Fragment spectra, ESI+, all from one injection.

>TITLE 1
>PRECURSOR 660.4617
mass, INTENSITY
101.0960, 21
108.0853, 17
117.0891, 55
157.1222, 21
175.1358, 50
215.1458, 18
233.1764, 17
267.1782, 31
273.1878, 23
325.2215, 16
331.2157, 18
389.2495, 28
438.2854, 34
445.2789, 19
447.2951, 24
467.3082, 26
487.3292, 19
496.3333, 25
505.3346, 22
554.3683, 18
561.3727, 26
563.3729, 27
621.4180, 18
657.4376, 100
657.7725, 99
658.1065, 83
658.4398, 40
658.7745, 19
Fragments with one fitting formula: 157.1222 C9H17O2+, 101.0960 C6H13O+. Formula: undetermined. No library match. RT = 9.9 min

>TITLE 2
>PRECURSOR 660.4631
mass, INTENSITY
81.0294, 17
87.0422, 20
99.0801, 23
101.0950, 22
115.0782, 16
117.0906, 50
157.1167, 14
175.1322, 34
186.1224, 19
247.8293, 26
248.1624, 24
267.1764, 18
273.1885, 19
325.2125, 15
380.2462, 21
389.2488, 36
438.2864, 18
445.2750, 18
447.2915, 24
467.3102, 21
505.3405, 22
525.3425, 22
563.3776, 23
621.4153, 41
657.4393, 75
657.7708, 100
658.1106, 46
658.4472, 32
Fragments with one fitting formula: 117.0906 C6H13O2+, 99.0801 C6H11O+. Formula: undetermined. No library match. RT = 10.0 min

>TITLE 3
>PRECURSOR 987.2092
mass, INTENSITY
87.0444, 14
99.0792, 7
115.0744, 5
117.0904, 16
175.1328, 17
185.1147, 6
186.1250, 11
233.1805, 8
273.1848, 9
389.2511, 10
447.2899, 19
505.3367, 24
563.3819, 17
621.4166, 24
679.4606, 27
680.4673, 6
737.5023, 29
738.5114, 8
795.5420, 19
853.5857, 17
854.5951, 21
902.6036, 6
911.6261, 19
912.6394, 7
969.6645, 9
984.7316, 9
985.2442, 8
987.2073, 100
Fragments with one fitting formula: 117.0904 C6H13O2+, 87.0444 C4H7O2+. Formula: undetermined. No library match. RT = 10.0 min

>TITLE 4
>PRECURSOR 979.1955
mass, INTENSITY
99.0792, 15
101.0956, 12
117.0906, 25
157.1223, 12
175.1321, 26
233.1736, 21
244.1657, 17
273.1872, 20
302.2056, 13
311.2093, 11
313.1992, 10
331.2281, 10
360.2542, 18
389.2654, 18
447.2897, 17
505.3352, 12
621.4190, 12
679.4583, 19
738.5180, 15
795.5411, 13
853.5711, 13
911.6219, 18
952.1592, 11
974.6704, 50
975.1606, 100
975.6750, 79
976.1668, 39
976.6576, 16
Fragments with one fitting formula: 157.1223 C9H17O2+, 117.0906 C6H13O2+, 101.0956 C6H13O+. Formula: undetermined. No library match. RT = 10.0 min

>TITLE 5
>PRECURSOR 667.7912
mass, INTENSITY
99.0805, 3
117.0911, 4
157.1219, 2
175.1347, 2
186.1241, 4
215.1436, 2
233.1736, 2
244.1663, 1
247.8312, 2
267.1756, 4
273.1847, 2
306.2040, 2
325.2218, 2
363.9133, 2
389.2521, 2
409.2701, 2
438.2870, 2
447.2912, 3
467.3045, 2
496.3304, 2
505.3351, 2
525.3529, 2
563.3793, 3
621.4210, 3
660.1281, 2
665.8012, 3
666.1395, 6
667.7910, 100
Reads as inorganic or metal-containing ion. This scan alone may not settle the call. (p = 0.78). RT = 10.0 min

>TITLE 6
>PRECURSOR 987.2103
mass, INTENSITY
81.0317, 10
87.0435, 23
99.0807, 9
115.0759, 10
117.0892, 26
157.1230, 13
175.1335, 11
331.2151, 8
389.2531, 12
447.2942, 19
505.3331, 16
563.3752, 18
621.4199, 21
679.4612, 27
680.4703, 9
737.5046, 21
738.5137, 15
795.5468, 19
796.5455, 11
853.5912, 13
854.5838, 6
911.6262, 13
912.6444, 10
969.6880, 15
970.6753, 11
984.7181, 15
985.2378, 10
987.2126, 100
Fragments with one fitting formula: 99.0807 C6H11O+, 87.0435 C4H7O2+. Formula: undetermined. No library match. RT = 10.0 min

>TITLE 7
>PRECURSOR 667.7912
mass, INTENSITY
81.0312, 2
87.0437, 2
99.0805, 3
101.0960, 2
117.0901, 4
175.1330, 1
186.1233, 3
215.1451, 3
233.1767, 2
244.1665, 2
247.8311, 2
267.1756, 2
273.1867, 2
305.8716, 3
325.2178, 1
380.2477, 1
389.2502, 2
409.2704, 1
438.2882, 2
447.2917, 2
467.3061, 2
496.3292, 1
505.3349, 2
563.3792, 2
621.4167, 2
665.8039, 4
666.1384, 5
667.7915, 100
Reads as inorganic or metal-containing ion. This scan alone may not settle the call. (p = 0.78). RT = 10.0 min

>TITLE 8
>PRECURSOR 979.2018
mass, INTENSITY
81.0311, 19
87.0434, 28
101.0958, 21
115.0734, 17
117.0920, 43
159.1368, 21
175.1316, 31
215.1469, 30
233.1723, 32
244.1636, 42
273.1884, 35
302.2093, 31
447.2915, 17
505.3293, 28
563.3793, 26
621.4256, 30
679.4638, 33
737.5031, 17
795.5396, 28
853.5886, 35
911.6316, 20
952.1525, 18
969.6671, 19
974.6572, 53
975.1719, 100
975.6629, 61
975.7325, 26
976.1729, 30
Fragments with one fitting formula: 101.0958 C6H13O+, 87.0434 C4H7O2+. Formula: undetermined. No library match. RT = 10.0 min

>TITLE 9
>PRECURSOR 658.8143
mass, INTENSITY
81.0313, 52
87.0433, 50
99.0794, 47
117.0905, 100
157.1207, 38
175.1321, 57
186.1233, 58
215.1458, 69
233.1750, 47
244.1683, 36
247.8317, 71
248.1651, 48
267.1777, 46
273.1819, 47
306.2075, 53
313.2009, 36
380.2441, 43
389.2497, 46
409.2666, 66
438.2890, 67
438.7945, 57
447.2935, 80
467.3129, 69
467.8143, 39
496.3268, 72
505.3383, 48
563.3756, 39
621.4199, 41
Fragments with one fitting formula: 117.0905 C6H13O2+, 87.0433 C4H7O2+. Formula: undetermined. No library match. RT = 10.0 min

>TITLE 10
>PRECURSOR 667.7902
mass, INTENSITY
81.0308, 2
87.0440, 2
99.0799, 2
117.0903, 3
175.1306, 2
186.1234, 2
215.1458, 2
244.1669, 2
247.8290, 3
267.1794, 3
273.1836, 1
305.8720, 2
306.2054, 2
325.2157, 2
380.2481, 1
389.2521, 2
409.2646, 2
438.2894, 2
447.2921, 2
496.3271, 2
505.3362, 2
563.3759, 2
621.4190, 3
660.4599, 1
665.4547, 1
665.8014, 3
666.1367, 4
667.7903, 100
Reads as inorganic or metal-containing ion. This scan alone may not settle the call. (p = 0.78). RT = 10.0 min

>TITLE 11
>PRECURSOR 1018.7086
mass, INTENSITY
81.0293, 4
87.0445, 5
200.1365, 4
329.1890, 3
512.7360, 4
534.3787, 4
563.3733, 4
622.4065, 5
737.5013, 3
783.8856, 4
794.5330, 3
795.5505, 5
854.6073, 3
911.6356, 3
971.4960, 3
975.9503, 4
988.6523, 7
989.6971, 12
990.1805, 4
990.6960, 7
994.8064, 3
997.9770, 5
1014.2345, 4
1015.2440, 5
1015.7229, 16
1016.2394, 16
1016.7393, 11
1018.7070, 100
Fragments with one fitting formula: 87.0445 C4H7O2+. Formula: undetermined. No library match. RT = 10.1 min

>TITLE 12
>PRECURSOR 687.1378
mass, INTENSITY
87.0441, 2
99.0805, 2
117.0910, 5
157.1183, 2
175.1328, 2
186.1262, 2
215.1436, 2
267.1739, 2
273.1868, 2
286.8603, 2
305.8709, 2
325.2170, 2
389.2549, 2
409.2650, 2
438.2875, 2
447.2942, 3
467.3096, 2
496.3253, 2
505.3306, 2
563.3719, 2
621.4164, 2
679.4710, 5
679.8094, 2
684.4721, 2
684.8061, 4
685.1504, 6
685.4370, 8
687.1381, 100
Fragments with one fitting formula: 117.0910 C6H13O2+, 99.0805 C6H11O+, 87.0441 C4H7O2+. Formula: undetermined. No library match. RT = 10.2 min

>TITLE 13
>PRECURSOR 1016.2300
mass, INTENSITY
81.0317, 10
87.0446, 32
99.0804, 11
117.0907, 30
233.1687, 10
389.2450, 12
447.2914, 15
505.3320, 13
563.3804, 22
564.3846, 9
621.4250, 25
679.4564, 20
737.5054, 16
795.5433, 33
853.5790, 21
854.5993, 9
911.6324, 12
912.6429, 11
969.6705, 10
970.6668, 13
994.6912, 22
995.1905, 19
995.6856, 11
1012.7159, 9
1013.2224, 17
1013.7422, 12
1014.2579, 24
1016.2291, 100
Fragments with one fitting formula: 117.0907 C6H13O2+, 99.0804 C6H11O+. Formula: undetermined. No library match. RT = 10.2 min

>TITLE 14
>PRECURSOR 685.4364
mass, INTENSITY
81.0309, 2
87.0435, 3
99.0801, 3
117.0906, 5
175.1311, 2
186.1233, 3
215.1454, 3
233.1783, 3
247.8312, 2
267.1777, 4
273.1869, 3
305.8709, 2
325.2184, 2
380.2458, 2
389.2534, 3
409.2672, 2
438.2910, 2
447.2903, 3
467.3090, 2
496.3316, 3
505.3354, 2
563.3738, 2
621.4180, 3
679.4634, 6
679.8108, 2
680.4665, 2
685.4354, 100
Tentative composition C42H63NaO4P+. This ion alone may not settle the call. RT = 10.2 min

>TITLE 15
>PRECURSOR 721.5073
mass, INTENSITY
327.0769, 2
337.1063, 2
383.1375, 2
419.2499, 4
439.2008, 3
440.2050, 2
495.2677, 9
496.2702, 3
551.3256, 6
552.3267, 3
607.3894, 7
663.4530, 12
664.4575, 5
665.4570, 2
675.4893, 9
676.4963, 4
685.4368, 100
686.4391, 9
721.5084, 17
Tentative composition C44H70N2O4P+. This ion alone may not settle the call. Some main peaks are unassigned, so the spectrum may be mixed. RT = 10.3 min

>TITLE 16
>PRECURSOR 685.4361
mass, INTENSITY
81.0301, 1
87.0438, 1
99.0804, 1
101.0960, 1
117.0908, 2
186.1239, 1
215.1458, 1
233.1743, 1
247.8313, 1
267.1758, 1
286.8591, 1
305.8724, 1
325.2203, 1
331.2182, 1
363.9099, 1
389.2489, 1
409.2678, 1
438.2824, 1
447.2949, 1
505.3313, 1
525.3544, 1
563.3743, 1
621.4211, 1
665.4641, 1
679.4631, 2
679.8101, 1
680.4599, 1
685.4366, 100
Tentative composition C42H63NaO4P+. This ion alone may not settle the call. RT = 10.3 min

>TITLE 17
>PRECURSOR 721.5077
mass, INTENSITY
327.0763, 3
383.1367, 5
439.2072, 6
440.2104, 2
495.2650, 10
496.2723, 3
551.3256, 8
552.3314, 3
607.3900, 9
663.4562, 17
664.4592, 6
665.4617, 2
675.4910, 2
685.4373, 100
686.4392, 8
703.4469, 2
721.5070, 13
Tentative composition C44H70N2O4P+. This ion alone may not settle the call. Some main peaks are unassigned, so the spectrum may be mixed. RT = 10.3 min

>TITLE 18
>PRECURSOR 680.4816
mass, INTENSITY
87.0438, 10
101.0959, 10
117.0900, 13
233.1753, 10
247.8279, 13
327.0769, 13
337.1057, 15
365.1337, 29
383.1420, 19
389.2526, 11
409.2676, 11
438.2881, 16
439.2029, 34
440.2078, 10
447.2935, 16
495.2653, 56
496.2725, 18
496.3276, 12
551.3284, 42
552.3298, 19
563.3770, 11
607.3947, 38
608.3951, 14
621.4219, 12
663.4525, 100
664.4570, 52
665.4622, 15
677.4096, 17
Tentative composition C42H67NO4P+. This scan alone may not settle the call. RT = 10.3 min

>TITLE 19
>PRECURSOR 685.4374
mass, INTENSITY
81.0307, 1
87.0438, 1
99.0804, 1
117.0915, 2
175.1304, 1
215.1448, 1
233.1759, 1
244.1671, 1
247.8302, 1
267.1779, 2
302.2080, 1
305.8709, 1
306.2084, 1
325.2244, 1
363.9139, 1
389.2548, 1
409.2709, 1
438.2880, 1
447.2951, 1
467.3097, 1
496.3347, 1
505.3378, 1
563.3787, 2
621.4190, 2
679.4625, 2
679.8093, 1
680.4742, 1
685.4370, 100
Tentative composition C42H63NaO4P+. This ion alone may not settle the call. RT = 10.3 min

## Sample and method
Organism or sample type: Homo sapiens
MS platform: maXis
Material: feces
Project: Danone fermentation study
Keywords: fecal, fermentation, fermented foods
Repository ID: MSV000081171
